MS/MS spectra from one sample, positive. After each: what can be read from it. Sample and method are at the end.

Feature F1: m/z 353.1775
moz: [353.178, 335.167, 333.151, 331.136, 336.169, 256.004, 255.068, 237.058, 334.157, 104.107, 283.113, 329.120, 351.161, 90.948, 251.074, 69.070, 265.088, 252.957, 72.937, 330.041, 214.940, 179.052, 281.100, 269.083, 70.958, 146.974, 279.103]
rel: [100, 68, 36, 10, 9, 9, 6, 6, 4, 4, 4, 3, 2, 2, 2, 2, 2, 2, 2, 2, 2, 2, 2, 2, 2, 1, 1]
Precursor loses H2O to 335.167. Formula candidates: C20H22FN4O+ 0.99. The first would be C20H21FN4O as [M+H]+. If C20H22FN4O+: peaks explained: 335.167 C20H20FN4+, 255.068 C13H8FN4O+, 237.058 C13H6FN4+, 104.107 C5H14NO+. It comes off at 6.4 min.

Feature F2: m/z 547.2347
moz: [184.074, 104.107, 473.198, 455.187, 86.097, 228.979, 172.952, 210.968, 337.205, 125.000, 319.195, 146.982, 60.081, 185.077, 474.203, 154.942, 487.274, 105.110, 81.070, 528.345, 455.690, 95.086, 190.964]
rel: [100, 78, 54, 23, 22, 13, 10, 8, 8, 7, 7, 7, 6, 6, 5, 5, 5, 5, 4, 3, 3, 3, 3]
Small ions: 104.107 C5H14NO+, 86.097 C5H12N+, 60.081 C3H10N+. Commonly read as 104.107 (choline), though other structures fit. It comes off at 6.3 min.

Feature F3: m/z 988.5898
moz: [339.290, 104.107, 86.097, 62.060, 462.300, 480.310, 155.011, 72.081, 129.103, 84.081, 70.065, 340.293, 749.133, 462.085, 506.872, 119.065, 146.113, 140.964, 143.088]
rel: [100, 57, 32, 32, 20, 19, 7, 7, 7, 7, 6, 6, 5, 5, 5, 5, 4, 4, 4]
Small ions: 129.103 C6H13N2O+, 104.107 C5H14NO+, 86.097 C5H12N+, 84.081 C5H10N+, 72.081 C4H10N+, 70.065 C4H8N+, 62.060 C2H8NO+. Commonly read as 104.107 (choline), 86.097 (leucine or isoleucine immonium), though other structures fit. It comes off at 6.4 min.

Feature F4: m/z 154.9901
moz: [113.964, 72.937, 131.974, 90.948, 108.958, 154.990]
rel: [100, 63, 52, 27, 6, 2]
Likely inorganic or metal-containing ion. Estimated probability 0.80. It comes off at 6.4 min.

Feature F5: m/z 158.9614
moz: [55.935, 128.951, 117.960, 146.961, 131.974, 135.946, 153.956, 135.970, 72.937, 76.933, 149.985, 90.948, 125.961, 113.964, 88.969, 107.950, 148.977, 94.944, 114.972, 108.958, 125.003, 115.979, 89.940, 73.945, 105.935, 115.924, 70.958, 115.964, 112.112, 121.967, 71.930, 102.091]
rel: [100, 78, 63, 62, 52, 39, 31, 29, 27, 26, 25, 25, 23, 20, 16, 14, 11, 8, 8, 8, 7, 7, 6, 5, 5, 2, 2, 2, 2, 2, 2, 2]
Likely inorganic or metal-containing ion. Estimated probability 0.80. It comes off at 6.5 min.

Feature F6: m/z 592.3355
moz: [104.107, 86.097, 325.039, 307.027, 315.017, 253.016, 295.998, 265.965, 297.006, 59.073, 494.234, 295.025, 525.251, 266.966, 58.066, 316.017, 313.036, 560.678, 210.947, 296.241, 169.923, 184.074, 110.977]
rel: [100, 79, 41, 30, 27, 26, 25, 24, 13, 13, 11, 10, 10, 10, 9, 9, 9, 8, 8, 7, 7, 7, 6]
Tentative composition C30H52NNaO7P+. This scan alone may not settle the call. It comes off at 6.2 min.

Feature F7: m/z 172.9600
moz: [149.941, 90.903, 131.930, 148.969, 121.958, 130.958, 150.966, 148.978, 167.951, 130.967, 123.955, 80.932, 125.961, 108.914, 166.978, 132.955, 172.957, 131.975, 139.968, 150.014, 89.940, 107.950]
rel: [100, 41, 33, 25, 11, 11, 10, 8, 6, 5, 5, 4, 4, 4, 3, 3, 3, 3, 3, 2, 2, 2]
Likely inorganic or metal-containing ion. Estimated probability 0.80. It comes off at 6.5 min.

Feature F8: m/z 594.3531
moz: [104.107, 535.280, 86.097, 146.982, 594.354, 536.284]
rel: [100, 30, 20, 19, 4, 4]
annotation: ["C5H14NO+", "C27H45NaO7P+ (loss of C3H9N)", "C5H12N+", "C2H5NaO4P+", "precursor", null]
Tentatively the lipid LPC 22:4 (C30H54NO7P, [M+Na]+). Estimated probability 0.62. It comes off at 6.5 min.

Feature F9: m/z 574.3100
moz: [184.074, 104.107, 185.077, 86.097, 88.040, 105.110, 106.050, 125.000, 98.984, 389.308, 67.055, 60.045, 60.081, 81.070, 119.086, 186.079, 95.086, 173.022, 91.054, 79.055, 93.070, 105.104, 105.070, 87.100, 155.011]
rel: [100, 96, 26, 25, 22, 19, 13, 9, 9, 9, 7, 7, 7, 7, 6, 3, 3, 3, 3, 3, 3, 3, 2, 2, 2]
annotation: [null, "C5H14NO+", null, "C5H12N+", "C3H6NO2+", null, "C3H8NO3+", null, null, "C25H41O3+", "C5H7+", "C2H6NO+", "C3H10N+", "C6H9+", "C9H11+", null, null, null, null, null, null, null, null, null, null]
Tentative composition C26H50NNaO9P+. This ion alone may not settle the call. Estimated probability 0.85. It comes off at 6.5 min.

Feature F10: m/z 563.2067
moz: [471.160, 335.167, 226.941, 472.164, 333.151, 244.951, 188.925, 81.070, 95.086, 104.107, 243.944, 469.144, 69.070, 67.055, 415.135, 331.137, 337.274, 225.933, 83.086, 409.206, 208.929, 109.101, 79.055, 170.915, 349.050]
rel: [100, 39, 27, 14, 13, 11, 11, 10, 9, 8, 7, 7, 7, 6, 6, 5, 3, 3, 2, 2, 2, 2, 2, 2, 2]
Small ions: 104.107 C5H14NO+, 95.086 C7H11+, 81.070 C6H9+, 69.070 C5H9+, 67.055 C5H7+. It comes off at 6.4 min.

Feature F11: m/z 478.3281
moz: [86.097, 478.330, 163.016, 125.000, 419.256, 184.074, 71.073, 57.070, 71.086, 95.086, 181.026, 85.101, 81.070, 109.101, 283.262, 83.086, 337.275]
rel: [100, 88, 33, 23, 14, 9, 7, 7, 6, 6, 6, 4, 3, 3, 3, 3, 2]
annotation: ["C5H12N+", "precursor", "C5H8O4P+", "C2H6O4P+", "C21H40O6P+ (loss of C3H9N)", "C5H15NO4P+", null, "C4H9+", "C5H11+", "C7H11+", "C5H10O5P+", null, null, null, null, null, null]
Probably LPC 16:0, C24H50NO7P, as [M+H-H2O]+. Estimated probability 0.73. It comes off at 6.2 min.

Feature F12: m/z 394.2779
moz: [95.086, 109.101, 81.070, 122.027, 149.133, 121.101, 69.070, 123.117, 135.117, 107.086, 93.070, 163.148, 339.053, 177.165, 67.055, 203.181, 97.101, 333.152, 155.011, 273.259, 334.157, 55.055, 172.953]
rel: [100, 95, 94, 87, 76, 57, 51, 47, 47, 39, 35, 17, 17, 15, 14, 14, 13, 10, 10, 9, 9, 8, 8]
annotation: ["C7H11+", "C8H13+", "C6H9+", "C3H8NO2S+", "C11H17+", "C9H13+", "C5H9+", "C9H15+", "C10H15+", "C8H11+", "C7H9+", "C12H19+", null, "C13H21+", "C5H7+", null, "C7H13+", null, null, "C20H33+", null, "C4H7+", null]
Tentatively S-geranylgeranyl-cysteine, CC(C)=CCCC(C)=CCCC(C)=CCCC(C)=CCSCC(N)C(=O)O (C23H39NO2S, [M+H]+). Likely class: Prenol lipids. Estimated probability 0.57. It comes off at 6.3 min.
Ranked candidates for C23H39NO2S [M+H]+: 0.57 S-geranylgeranyl-cysteine, CC(C)=CCCC(C)=CCCC(C)=CCCC(C)=CCSCC(N)C(=O)O | 0.06 CC(C)=CCCC(C)=CCC(C=C(C)CCC=C(C)C)SCC(N)C(=O)O | 0.05 CC(C)=CCCC(C)=CCCC(C)=CCCC(C)=CCNC(CS)C(=O)O | 0.03 CC(C)=CCCC(C)=CCCC(C)=CCCC(C)=CCOC(=O)C(N)CS | 0.29 something else

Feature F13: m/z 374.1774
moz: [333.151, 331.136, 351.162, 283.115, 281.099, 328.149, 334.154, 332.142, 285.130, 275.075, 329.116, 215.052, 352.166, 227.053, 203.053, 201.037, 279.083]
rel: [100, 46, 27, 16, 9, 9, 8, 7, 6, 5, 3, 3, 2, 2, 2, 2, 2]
Likely metal adduct ion. Estimated probability 0.58. It comes off at 6.3 min.

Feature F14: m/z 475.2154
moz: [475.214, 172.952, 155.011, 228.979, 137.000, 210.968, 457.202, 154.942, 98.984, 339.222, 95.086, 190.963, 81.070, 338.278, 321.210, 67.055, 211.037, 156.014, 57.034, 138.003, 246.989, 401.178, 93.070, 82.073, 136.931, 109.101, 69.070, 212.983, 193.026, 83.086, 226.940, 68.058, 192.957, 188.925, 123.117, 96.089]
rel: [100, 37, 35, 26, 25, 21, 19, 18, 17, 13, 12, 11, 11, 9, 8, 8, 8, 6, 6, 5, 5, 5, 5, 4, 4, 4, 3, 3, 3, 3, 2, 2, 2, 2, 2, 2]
Small ions: 109.101 C8H13+, 95.086 C7H11+, 93.070 C7H9+, 83.086 C6H11+, 81.070 C6H9+, 69.070 C5H9+, 67.055 C5H7+, 57.034 C3H5O+. It comes off at 6.4 min.

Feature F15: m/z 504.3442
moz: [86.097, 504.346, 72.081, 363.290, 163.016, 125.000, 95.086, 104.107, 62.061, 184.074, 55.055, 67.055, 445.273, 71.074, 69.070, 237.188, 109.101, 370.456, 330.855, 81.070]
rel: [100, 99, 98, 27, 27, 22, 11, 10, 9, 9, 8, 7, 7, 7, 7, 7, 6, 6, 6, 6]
annotation: ["C5H12N+", "precursor", "C4H10N+", "C23H39O3+", "C5H8O4P+", "C2H6O4P+", "C7H11+", "C5H14NO+", "C2H8NO+", "C5H15NO4P+", "C4H7+", "C5H7+", "C23H42O6P+ (loss of C3H9N)", null, "C5H9+", null, "C8H13+", null, null, "C6H9+"]
Ion C26H51NO6P+, likely [M+H-H2O]+ of C26H52NO7P; structure open. Likely class: Glycerophospholipids. Estimated probability 0.79. It comes off at 6.3 min.

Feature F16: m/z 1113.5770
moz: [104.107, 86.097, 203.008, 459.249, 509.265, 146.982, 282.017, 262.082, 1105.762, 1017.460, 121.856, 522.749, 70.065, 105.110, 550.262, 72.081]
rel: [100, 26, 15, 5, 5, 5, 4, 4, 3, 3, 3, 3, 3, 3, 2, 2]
Small ions: 104.107 C5H14NO+, 86.097 C5H12N+. Commonly read as 104.107 (choline), 86.097 (leucine or isoleucine immonium), though other structures fit. It comes off at 6.3 min.

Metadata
Organism: Mus musculus
Mass spectrometer: Q Exactive
Study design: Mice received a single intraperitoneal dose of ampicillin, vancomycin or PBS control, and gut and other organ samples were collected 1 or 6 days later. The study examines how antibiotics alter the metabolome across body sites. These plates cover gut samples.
Sample: extract: methanol-water (1:1); material: ileum; method: reverse phase C18, positive ESI, Q Exactive
Project: ABX 3D Mouse Plates 1-16
Tags: 3DMouse
Accession: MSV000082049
